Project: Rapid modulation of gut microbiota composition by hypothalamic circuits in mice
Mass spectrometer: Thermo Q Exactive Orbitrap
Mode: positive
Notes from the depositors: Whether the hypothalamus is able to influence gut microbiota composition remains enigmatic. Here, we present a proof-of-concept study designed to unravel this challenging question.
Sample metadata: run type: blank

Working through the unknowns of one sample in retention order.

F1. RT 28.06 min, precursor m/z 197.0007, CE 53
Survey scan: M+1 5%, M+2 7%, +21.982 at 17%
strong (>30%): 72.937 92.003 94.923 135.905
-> Reads as inorganic or metal-containing ion. Estimated probability 0.65.

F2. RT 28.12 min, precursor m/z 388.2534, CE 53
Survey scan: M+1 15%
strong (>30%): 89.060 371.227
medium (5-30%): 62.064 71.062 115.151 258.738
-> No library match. Formula: undetermined. Mass differences fit NH3 to 371.227.

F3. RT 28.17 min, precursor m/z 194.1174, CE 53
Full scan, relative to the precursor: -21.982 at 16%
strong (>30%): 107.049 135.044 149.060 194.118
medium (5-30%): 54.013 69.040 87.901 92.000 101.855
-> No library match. Formula: undetermined. Mass differences fit C2H7N to 149.060, C3H9N to 135.044.

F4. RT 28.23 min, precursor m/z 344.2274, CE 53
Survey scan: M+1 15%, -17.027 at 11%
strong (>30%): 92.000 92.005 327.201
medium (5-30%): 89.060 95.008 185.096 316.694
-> Tentatively heptaethylene glycol, OCCOCCOCCOCCOCCOCCOCCO (C14H30O8, [M+NH4]+). The call may need more than this one scan. Estimated probability 0.57.
Possible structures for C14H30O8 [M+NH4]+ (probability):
heptaethylene glycol, OCCOCCOCCOCCOCCOCCOCCO 0.57
not listed 0.43
Assigned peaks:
327.201 C14H31O8+ (loss of NH3)
185.096 C13H13O+
89.060 C4H9O2+

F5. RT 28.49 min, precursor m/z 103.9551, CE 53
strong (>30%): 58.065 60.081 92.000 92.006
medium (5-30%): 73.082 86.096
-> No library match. Formula: undetermined. The spectrum may be mixed.

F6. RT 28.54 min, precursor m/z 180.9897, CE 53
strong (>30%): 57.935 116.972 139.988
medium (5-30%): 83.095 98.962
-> Reads as inorganic or metal-containing ion. Estimated probability 0.80.

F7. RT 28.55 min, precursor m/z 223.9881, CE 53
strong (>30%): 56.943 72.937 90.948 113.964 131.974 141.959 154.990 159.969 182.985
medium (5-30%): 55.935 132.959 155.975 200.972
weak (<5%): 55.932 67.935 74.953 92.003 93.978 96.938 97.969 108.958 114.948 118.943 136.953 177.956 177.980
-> Reads as inorganic or metal-containing ion. Estimated probability 0.80. The spectrum may be mixed.

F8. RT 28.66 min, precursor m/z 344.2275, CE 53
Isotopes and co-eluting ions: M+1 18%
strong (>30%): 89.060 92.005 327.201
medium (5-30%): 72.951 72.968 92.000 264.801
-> Tentatively heptaethylene glycol, OCCOCCOCCOCCOCCOCCOCCO (C14H30O8, [M+NH4]+). The call may need more than this one scan. Estimated probability 0.61.
Possible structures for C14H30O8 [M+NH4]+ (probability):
heptaethylene glycol, OCCOCCOCCOCCOCCOCCOCCO 0.61
not listed 0.39
Assigned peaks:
327.201 C14H31O8+ (loss of NH3)
89.060 C4H9O2+

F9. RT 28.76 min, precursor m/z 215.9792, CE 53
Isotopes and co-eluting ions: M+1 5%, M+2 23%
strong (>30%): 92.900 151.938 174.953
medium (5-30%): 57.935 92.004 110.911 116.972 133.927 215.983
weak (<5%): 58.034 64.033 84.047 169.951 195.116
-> Reads as inorganic or metal-containing ion. Estimated probability 0.80.

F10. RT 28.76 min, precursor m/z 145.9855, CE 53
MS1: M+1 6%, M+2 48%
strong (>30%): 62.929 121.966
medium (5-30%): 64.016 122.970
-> Reads as inorganic or metal-containing ion. Estimated probability 0.80.

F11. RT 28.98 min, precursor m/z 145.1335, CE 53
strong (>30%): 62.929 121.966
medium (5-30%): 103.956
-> The ion is C7H17N2O+. Another ion of the same compound would help confirm this. Much of the strong signal is not assigned to this ion. The spectrum may be mixed.

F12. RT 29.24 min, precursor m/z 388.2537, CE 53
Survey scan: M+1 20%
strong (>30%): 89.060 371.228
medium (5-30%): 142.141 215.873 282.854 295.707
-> Tentatively Octaethylene glycol, OCCOCCOCCOCCOCCOCCOCCOCCO (C16H34O9, [M+NH4]+). Estimated probability 0.51.
Assigned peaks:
371.228 C16H35O9+ (loss of NH3)
89.060 C4H9O2+

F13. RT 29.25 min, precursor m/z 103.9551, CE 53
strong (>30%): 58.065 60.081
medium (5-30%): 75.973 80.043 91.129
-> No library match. Formula: undetermined. The spectrum may be mixed.

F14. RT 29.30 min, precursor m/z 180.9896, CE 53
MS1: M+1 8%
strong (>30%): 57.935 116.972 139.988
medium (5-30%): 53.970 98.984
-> Reads as inorganic or metal-containing ion. Estimated probability 0.80.

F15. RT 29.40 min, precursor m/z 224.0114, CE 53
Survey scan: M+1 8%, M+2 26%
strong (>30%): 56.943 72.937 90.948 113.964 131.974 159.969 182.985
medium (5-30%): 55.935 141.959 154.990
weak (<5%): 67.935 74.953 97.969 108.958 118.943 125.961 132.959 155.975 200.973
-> Reads as inorganic or metal-containing ion. Estimated probability 0.80.

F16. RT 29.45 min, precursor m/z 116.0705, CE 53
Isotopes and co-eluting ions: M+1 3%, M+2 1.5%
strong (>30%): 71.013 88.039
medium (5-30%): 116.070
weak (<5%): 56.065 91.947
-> The ion is C5H10NO2+. Estimated probability 1.00.
Possible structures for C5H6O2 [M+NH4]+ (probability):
Ethyl propiolate, C#CC(=O)OCC 0.25
not listed 0.75
Assigned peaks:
116.070 C5H10NO2+ (precursor)
88.039 C3H6NO2+ (loss of C2H4)
71.013 C3H3O2+ (loss of C2H7N)
